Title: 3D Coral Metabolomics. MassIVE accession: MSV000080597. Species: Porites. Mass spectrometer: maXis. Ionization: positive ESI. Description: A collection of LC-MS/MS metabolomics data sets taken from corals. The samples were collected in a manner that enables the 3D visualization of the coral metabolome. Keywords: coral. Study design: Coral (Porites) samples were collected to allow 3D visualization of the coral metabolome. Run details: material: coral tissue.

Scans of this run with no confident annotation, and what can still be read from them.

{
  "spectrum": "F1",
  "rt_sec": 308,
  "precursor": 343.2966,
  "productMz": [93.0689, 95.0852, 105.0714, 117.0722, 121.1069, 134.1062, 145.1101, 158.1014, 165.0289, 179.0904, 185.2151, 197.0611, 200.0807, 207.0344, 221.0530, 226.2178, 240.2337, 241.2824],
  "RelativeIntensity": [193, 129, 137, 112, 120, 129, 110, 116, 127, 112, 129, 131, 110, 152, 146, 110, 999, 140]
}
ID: Tentative composition C19H39N2O3+. Likely class: Carboxylic acids and derivatives.
Peaks:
- 240.2337 C15H30NO+
- 226.2178 C14H28NO+
- 95.0852 C7H11+
- 93.0689 C7H9+

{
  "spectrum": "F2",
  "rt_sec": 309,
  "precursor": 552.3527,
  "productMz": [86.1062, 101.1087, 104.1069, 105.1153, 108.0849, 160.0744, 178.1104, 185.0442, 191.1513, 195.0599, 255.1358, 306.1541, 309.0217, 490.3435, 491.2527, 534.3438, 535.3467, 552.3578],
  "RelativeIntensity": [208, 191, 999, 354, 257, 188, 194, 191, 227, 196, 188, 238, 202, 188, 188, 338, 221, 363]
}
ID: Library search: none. No confident formula. Mass differences fit H2O to 534.3438. Small ions: 104.1069 C5H14NO+. Commonly read as 104.1069 (choline), though other structures fit.

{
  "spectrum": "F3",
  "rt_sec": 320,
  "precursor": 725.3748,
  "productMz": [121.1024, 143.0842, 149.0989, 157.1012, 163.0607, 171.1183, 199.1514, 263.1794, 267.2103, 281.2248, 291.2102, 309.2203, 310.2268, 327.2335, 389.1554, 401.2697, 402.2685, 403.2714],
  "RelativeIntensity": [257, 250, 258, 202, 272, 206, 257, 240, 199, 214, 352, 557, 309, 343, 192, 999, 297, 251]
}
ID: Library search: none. No confident formula. Mass differences fit C12H20O10 to 401.2697. Small ions: 157.1012 C12H13+, 121.1024 C9H13+.

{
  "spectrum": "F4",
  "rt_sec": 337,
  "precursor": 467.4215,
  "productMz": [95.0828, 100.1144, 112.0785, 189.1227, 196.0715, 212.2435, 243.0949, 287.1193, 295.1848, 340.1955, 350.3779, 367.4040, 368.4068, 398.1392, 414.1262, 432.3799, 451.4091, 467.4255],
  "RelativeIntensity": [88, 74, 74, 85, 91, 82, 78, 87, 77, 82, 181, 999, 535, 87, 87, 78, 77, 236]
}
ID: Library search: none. No confident formula.

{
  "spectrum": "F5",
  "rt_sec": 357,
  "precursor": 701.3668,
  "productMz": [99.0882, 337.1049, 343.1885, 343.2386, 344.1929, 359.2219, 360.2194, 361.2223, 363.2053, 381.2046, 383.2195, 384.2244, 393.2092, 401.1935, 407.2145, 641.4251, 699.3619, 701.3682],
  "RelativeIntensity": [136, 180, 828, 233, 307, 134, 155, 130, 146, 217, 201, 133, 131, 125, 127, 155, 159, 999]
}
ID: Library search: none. No confident formula.

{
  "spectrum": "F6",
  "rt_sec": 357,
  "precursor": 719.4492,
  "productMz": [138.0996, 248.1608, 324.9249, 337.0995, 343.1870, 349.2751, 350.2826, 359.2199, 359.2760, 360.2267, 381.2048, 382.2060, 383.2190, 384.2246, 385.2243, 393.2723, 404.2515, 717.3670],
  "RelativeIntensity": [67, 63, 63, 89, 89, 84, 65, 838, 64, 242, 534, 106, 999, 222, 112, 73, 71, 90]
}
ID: Tentative composition C42H64NaO8+.
Peaks:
- 385.2243 C20H33O7+
- 359.2760 C27H35+
- 349.2751 C22H37O3+
- 343.1870 C19H28NaO4+

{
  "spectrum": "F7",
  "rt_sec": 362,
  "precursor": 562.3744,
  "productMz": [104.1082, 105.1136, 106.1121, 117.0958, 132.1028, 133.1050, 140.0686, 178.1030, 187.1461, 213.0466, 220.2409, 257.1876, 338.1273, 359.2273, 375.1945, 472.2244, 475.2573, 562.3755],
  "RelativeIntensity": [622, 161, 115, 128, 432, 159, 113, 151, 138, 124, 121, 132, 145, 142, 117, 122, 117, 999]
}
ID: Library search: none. No confident formula. Small ions: 132.1028 C6H14NO2+, 104.1082 C5H14NO+. Commonly read as 104.1082 (choline), though other structures fit.

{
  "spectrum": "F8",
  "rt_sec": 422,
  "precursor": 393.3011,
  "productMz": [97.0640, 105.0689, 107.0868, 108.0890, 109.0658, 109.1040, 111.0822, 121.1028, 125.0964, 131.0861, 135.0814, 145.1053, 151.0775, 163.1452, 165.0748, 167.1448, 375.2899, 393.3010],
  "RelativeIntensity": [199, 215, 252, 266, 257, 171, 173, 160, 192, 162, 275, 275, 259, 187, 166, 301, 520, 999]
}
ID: Tentative composition C24H41O4+. Much of the strong signal is not assigned to this ion.

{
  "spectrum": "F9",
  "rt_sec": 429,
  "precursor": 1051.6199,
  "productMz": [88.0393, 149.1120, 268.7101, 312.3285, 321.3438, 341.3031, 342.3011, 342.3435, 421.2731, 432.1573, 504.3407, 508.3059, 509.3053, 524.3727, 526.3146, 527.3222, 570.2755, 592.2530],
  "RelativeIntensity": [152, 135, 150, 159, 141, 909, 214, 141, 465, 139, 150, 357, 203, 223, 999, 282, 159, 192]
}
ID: Tentative composition C48H97N2O18P2+. This ion alone may not settle the call.
Peaks:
- 342.3011 C20H40NO3+
- 341.3031 C21H41O3+
- 312.3285 C20H42NO+
- 88.0393 C3H6NO2+

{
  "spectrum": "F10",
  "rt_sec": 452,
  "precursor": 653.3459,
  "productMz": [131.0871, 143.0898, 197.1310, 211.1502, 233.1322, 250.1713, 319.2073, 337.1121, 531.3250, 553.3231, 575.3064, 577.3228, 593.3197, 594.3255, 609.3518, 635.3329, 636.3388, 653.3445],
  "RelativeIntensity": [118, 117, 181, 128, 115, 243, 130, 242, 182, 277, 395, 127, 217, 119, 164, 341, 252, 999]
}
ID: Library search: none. No confident formula. Mass differences fit H2O to 635.3329.

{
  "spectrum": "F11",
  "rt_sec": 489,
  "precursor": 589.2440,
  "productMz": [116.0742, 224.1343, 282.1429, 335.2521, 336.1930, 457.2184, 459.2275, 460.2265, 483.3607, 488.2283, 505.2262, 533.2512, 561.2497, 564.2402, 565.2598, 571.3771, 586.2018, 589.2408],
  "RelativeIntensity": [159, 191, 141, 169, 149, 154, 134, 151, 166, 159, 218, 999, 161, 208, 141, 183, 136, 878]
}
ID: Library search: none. No confident formula. Mass differences fit CO to 561.2497.

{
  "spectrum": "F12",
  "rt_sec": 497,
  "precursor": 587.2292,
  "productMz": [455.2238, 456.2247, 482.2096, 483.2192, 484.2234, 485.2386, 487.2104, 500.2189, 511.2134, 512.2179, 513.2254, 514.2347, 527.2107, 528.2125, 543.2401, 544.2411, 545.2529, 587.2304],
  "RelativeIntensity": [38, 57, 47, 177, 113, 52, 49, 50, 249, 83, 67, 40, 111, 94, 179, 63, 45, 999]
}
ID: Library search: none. No confident formula. Mass differences fit CO2 to 543.2401, C2H4O2 to 527.2107.

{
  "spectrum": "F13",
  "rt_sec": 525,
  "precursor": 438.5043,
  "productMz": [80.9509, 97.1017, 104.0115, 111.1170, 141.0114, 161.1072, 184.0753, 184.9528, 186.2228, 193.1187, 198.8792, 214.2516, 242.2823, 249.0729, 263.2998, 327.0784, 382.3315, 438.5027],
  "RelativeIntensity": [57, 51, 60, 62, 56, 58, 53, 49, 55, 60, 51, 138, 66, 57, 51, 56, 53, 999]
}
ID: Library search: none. Ranked ion formulas (unconfirmed): C30H64N+ 0.13. Small ions: 111.1170 C8H15+, 97.1017 C7H13+.

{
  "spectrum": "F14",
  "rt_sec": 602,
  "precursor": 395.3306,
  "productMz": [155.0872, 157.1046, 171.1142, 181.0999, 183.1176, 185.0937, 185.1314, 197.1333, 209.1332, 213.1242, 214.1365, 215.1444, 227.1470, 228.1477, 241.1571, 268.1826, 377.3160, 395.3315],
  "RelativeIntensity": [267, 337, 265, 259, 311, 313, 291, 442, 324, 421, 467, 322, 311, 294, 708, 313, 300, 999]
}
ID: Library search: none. No confident formula.

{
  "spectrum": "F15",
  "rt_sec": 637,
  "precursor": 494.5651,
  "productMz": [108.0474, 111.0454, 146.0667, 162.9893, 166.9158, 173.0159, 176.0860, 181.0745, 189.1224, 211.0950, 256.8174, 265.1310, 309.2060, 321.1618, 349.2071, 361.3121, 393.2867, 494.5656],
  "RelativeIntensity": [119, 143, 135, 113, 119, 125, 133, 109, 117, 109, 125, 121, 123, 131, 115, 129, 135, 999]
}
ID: Tentative composition C34H72N+. A better scan would help confirm this. Much of the strong signal is not assigned to this ion.
